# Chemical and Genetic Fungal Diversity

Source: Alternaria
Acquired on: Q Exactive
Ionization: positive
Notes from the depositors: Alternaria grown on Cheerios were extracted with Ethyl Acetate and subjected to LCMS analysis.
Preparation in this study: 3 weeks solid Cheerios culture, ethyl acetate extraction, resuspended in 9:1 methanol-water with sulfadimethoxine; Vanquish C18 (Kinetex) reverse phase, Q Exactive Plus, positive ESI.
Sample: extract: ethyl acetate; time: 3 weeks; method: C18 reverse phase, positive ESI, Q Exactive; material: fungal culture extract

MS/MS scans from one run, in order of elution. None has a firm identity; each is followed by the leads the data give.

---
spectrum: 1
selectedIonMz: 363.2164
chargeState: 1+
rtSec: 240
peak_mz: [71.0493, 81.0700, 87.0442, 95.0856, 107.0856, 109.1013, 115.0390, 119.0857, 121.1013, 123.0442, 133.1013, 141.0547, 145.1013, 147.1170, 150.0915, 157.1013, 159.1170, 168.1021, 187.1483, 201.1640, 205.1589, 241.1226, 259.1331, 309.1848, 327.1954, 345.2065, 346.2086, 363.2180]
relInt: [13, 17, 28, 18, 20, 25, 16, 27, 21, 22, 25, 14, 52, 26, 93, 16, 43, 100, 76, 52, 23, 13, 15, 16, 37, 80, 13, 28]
Ion C21H31O5+, likely [M+H]+ of C21H30O5; structure open. Confidence 0.79.
Peak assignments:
  71.0493 C4H7O+
  81.0700 C6H9+
  87.0442 C4H7O2+
  95.0856 C7H11+
  107.0856 C8H11+
  109.1013 C8H13+
  115.0390 C5H7O3+
  119.0857 C9H11+
  121.1013 C9H13+
  123.0442 C7H7O2+
  133.1013 C10H13+
  141.0547 C7H9O3+
  145.1013 C11H13+
  147.1170 C11H15+
  157.1013 C12H13+
  159.1170 C12H15+
  187.1483 C14H19+
  201.1640 C15H21+
  205.1589 C14H21O+
  259.1331 C16H19O3+
  309.1848 C21H25O2+ (loss of 3 H2O)
  327.1954 C21H27O3+ (loss of 2 H2O)
  345.2065 C21H29O4+ (loss of H2O)
  363.2180 C21H31O5+ (precursor)

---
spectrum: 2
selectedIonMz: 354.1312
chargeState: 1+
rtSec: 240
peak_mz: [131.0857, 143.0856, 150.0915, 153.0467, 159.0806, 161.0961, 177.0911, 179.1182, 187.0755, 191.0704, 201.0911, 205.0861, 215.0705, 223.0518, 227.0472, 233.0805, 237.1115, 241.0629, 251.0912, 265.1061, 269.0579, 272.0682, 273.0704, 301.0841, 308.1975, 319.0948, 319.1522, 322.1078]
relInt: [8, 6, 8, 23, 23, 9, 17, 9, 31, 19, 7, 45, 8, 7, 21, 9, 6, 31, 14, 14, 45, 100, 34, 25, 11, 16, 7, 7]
Best ion formula, uncertain: C14H25ClNO7+. Confidence 0.79.
Peak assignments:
  131.0857 C10H11+
  143.0856 C11H11+
  150.0915 C9H12NO+
  153.0467 C9H10Cl+
  159.0806 C11H11O+
  161.0961 C11H13O+
  177.0911 C11H13O2+
  187.0755 C12H11O2+
  191.0704 C11H11O3+
  201.0911 C13H13O2+
  205.0861 C12H13O3+
  223.0518 C12H12ClO2+
  227.0472 C11H12ClO3+
  237.1115 C13H17O4+
  241.0629 C12H14ClO3+
  269.0579 C13H14ClO4+ (loss of CH11NO3)
  272.0682 C12H15ClNO4+ (loss of C2H10O3)
  301.0841 C14H18ClO5+ (loss of 2 H2O + NH3)
  319.0948 C14H20ClO6+ (loss of H2O + NH3)

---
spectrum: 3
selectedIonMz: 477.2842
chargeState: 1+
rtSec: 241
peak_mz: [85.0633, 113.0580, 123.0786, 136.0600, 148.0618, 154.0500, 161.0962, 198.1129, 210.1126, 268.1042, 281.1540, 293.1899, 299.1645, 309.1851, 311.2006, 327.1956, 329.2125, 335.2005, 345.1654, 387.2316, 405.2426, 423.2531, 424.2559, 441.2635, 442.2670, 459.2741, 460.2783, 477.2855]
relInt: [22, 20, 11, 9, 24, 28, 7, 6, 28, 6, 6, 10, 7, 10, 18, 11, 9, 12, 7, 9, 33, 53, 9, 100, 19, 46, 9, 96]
Composition C27H41O7+; not identified further. A better scan would help confirm this. Confidence 0.97.
Peak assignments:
  161.0962 C11H13O+
  299.1645 C19H23O3+
  311.2006 C21H27O2+
  327.1956 C21H27O3+
  387.2316 C27H31O2+ (loss of H10O5)
  405.2426 C27H33O3+ (loss of H8O4)
  423.2531 C27H35O4+ (loss of 3 H2O)
  441.2635 C27H37O5+ (loss of 2 H2O)
  459.2741 C27H39O6+ (loss of H2O)
  477.2855 C27H41O7+ (precursor)

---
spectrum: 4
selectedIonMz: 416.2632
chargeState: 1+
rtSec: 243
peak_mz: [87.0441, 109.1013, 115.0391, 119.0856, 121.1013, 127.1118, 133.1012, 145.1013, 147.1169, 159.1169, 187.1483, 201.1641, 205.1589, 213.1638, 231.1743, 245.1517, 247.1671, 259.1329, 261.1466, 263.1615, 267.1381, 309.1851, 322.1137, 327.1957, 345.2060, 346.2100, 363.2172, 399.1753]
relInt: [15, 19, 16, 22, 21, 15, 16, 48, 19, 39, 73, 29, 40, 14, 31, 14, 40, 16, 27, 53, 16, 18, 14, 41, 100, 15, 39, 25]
Ion C21H38NO7+, likely [M+NH4]+ of C21H34O7; structure open. Confidence 0.80.
Peak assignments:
  87.0441 C4H7O2+
  109.1013 C8H13+
  115.0391 C5H7O3+
  119.0856 C9H11+
  121.1013 C9H13+
  127.1118 C8H15O+
  133.1012 C10H13+
  145.1013 C11H13+
  147.1169 C11H15+
  159.1169 C12H15+
  187.1483 C14H19+
  201.1641 C15H21+
  205.1589 C14H21O+
  213.1638 C16H21+
  327.1957 C21H27O3+ (loss of H11NO4)
  345.2060 C21H29O4+ (loss of H9NO3)
  363.2172 C21H31O5+ (loss of 2 H2O + NH3)

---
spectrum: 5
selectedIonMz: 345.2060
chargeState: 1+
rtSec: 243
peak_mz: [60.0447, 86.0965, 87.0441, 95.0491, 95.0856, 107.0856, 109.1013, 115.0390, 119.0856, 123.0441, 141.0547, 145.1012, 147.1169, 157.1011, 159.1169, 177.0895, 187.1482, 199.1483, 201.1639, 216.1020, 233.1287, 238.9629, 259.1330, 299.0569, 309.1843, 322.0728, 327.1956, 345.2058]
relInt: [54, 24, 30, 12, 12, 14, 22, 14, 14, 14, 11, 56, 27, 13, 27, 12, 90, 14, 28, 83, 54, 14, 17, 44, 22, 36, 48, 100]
Precursor loses H2O to 327.1956, 2 H2O to 309.1843, C6H10O4 to 199.1483. Small ions: 159.1169 C12H15+, 157.1011 C12H13+, 147.1169 C11H15+, 145.1012 C11H13+, 141.0547 C7H9O3+, 123.0441 C7H7O2+, 119.0856 C9H11+, 115.0390 C5H7O3+, 109.1013 C8H13+, 107.0856 C8H11+, 95.0856 C7H11+, 95.0491 C6H7O+, 87.0441 C4H7O2+, 86.0965 C5H12N+, 60.0447 C2H6NO+. Commonly read as 86.0965 (leucine or isoleucine immonium), though other structures fit.

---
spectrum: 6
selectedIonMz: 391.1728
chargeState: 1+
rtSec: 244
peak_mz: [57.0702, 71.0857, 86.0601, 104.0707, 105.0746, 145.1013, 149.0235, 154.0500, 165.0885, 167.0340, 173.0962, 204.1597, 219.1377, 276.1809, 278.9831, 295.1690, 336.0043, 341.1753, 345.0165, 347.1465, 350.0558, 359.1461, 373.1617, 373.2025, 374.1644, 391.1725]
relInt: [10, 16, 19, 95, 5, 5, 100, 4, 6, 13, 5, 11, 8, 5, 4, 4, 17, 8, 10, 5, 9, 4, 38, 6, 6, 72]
Ion C19H28NaO7+, likely [M+Na]+ of C19H28O7; structure open. A better scan would help confirm this. Confidence 0.71.
Peak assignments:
  57.0702 C4H9+
  71.0857 C5H11+
  145.1013 C11H13+
  149.0235 C8H5O3+
  165.0885 C8H14NaO2+
  167.0340 C8H7O4+
  173.0962 C12H13O+
  219.1377 C14H19O2+
  347.1465 C17H24NaO6+ (loss of C2H4O)
  359.1461 C18H24NaO6+ (loss of CH4O)
  373.1617 C19H26NaO6+ (loss of H2O)
  391.1725 C19H28NaO7+ (precursor)

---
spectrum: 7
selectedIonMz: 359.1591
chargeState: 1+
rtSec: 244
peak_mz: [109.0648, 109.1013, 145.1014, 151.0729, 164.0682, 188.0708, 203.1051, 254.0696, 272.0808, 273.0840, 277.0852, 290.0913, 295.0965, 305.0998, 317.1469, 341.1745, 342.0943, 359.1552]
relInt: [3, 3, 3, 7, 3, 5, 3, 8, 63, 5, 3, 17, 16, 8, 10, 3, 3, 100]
Small ions: 145.1014 C11H13+, 109.1013 C8H13+.

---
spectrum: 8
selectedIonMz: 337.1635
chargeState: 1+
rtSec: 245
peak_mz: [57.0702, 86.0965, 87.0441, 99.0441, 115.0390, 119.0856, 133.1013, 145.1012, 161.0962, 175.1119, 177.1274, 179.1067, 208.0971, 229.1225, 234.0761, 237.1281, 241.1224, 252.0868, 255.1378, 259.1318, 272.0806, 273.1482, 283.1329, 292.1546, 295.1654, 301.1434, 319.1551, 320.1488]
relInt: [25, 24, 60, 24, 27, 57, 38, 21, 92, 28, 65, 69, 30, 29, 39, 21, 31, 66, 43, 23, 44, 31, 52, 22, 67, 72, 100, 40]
Precursor loses 2 H2O to 301.1434, 3 H2O to 283.1329, CH2O2 + H2O to 273.1482, C6H10O5 to 175.1119. Small ions: 145.1012 C11H13+, 133.1013 C10H13+, 119.0856 C9H11+, 115.0390 C5H7O3+, 99.0441 C5H7O2+, 87.0441 C4H7O2+, 86.0965 C5H12N+, 57.0702 C4H9+. Commonly read as 86.0965 (leucine or isoleucine immonium), though other structures fit.

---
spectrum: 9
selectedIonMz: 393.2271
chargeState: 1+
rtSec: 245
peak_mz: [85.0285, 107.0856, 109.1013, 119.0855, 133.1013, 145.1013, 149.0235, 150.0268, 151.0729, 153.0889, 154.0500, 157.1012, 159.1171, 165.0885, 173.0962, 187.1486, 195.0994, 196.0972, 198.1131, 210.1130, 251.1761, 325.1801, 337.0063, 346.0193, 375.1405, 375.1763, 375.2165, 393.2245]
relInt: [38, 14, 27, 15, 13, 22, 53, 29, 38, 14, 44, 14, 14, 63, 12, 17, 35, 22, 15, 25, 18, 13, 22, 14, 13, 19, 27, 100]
Precursor loses H2O to 375.2165. Small ions: 159.1171 C12H15+, 157.1012 C12H13+, 154.0500 C7H8NO3+, 145.1013 C11H13+, 133.1013 C10H13+, 119.0855 C9H11+, 109.1013 C8H13+, 107.0856 C8H11+, 85.0285 C4H5O2+.

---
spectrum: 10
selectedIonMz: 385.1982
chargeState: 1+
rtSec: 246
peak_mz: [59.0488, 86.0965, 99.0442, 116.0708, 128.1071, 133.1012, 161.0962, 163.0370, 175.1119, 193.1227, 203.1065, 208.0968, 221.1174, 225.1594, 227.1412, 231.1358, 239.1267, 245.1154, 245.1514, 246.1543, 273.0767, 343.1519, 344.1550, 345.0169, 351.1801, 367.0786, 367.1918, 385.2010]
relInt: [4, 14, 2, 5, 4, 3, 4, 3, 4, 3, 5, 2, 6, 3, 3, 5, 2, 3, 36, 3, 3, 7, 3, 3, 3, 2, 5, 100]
Precursor loses C3H6 to 343.1519. Small ions: 133.1012 C10H13+, 128.1071 C7H14NO+, 116.0708 C5H10NO2+, 99.0442 C5H7O2+, 86.0965 C5H12N+, 59.0488 C3H7O+. Commonly read as 86.0965 (leucine or isoleucine immonium), though other structures fit.

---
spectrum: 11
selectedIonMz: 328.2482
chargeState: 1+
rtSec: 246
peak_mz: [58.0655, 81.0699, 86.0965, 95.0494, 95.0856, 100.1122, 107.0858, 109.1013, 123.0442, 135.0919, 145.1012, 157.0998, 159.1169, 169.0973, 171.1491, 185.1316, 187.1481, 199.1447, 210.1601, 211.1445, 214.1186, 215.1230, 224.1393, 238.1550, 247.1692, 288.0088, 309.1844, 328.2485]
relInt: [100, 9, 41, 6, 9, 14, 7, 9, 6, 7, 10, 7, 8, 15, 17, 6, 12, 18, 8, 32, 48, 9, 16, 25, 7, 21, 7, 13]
Composition C18H34NO4+; not identified further. A better scan would help confirm this.

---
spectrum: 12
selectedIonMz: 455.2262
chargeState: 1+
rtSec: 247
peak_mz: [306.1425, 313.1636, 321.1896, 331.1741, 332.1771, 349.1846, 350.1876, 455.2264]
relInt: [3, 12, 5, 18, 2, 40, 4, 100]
Tentatively CC(C)CC1NC(=O)C(C)N(C)C(=O)CNC(=O)C(C(O)c2ccccc2)N(C)C1=O or a related isomer (C22H32N4O5, [M+Na]+). Confidence 0.52.
Peak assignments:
  306.1425 C13H21N3NaO4+
  313.1636 C15H22N4NaO2+
  321.1896 C14H26N4NaO3+
  331.1741 C15H24N4NaO3+
  349.1846 C15H26N4NaO4+
  455.2264 C22H32N4NaO5+ (precursor)
Chance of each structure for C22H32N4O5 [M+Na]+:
  CC(C)CC1NC(=O)C(C)N(C)C(=O)CNC(=O)C(C(O)c2ccccc2)N(C)C1=O: 0.52
  not listed: 0.48

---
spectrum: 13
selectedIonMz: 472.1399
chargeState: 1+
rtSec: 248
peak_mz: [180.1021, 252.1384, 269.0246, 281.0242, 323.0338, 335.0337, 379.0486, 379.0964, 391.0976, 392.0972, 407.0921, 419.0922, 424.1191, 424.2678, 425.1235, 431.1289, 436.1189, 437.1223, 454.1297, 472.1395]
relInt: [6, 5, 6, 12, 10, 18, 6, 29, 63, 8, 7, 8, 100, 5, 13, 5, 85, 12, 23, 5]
Precursor loses H2O to 454.1297, 2 H2O to 436.1189.

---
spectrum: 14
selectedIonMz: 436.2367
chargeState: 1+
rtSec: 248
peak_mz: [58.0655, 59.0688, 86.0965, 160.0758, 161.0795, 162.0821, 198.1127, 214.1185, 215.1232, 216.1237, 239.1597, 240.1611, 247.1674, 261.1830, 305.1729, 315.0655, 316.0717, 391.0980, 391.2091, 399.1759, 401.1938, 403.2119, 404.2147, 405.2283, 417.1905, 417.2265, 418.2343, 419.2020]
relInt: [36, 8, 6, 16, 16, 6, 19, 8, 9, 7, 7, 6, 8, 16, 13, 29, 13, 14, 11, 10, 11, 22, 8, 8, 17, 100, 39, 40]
Small ions: 86.0965 C5H12N+, 58.0655 C3H8N+.

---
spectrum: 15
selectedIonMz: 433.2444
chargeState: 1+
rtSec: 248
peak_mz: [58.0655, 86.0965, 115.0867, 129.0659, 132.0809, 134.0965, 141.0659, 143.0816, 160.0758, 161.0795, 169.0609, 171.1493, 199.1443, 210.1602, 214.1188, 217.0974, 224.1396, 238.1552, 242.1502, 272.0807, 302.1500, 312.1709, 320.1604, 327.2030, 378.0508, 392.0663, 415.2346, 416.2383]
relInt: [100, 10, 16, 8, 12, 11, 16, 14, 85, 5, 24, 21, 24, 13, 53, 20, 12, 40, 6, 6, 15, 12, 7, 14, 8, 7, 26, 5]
Tentatively CC(C)CC1NC(=O)C(C)N(C)C(=O)CNC(=O)C(C(O)c2ccccc2)N(C)C1=O or a related isomer (C22H32N4O5, [M+H]+). Likely class: Carboxylic acids and derivatives. Confidence 0.66.
Peak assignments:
  58.0655 C3H8N+
  86.0965 C5H12N+
  115.0867 C5H11N2O+
  129.0659 C5H9N2O2+
  132.0809 C9H10N+
  134.0965 C9H12N+
  141.0659 C6H9N2O2+
  143.0816 C6H11N2O2+
  160.0758 C10H10NO+
  169.0609 C7H9N2O3+
  171.1493 C9H19N2O+
  199.1443 C10H19N2O2+
  210.1602 C11H20N3O+
  214.1188 C9H16N3O3+
  217.0974 C12H13N2O2+
  224.1396 C11H18N3O2+
  238.1552 C12H20N3O2+
  242.1502 C11H20N3O3+
  302.1500 C16H20N3O3+
  312.1709 C18H22N3O2+
  320.1604 C16H22N3O4+
  327.2030 C15H27N4O4+
  415.2346 C22H31N4O4+ (loss of H2O)
Chance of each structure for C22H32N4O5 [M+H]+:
  CC(C)CC1NC(=O)C(C)N(C)C(=O)CNC(=O)C(C(O)c2ccccc2)N(C)C1=O: 0.66
  not listed: 0.34
